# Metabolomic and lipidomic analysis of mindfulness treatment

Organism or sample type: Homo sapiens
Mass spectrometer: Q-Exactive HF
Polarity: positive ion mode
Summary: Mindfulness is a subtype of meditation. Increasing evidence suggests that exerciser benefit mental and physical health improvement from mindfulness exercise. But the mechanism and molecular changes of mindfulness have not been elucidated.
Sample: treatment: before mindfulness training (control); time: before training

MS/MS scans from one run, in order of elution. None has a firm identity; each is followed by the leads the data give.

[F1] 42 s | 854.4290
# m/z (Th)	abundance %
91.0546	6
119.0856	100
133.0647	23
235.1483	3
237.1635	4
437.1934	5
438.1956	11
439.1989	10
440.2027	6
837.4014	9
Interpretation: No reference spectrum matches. No confident formula. Small ions: 119.0856 C9H11+, 91.0546 C7H7+.

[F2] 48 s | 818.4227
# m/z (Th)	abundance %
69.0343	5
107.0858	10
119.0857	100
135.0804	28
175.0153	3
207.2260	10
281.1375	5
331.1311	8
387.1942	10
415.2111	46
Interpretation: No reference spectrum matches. No confident formula. Small ions: 119.0857 C9H11+, 107.0858 C8H11+, 69.0343 C4H5O+.

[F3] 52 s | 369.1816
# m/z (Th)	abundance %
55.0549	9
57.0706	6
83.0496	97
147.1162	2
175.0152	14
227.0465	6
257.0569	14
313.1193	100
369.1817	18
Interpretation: Main product ions: 313.1193 C17H17N2O4+, 83.0496 C5H7O+. Tentative composition C21H25N2O4+.

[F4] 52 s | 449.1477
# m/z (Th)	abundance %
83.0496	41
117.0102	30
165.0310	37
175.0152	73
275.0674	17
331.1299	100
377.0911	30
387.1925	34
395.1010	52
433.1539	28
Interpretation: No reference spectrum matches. No confident formula. Small ions: 83.0496 C5H7O+.

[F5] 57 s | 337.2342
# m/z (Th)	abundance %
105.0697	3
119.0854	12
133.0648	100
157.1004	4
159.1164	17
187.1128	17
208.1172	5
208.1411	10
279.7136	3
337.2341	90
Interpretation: Main product ions: 159.1164 C12H15+, 133.0648 C9H9O+. [M+Na]+ of C18H34O4; best candidate, uncertain: Dibutyl sebacate, CCCCOC(=O)CCCCCCCCC(=O)OCCCC.
Structure candidates for C18H34O4 [M+Na]+, most likely first: Dibutyl sebacate, CCCCOC(=O)CCCCCCCCC(=O)OCCCC (55%) | none of these (45%)

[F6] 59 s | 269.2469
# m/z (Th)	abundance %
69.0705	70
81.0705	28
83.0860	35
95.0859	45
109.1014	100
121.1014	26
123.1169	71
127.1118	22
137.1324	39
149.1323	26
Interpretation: Fragments: 123.1169 C9H15+, 109.1014 C8H13+. Ion C17H33O2+, likely [M+H]+ of C17H32O2; structure open.
Structure candidates for C17H32O2 [M+H]+, most likely first: CC(O)CC1C(C)(O)CCC2C(C)(C)CCCC21C (16%) | none of these (84%)

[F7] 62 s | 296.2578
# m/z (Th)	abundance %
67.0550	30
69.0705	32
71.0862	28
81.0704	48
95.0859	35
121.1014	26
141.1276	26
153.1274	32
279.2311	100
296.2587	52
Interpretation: Fragment formulas: 95.0859 C7H11+, 81.0704 C6H9+. The ion is C18H34NO2+.

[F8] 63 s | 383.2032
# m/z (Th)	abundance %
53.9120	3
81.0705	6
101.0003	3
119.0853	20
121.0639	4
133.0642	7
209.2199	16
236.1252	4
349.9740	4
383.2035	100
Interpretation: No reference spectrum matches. No confident formula. Small ions: 119.0853 C9H11+, 81.0705 C6H9+.
